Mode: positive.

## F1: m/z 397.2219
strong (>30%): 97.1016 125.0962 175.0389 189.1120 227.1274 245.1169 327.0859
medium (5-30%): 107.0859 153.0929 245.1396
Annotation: Tentative formulas, best first: C21H33O7+ (score 0.42, explains 73%). Low-mass fragments fit 107.0859 C8H11+, 97.1016 C7H13+. Elutes at 4.0 min.

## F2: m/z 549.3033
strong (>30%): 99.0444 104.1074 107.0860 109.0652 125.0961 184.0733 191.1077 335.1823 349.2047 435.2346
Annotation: Low-mass fragments fit 109.0652 C7H9O+, 107.0860 C8H11+, 104.1074 C5H14NO+, 99.0444 C5H7O2+. Commonly read as 104.1074 (choline), though other structures fit. Elutes at 4.0 min.

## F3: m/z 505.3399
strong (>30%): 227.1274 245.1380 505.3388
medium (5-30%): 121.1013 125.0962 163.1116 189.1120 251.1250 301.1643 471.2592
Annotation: Low-mass fragments fit 163.1116 C11H15O+, 121.1013 C9H13+. Elutes at 4.0 min.

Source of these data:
Listed for the study as a whole: Homo sapiens, environmental samples
Acquired on: Orbitrap (Q-Exactive)
Study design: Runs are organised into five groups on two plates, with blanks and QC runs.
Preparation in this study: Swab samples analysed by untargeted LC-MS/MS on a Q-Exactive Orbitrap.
This injection: material: swab
Repository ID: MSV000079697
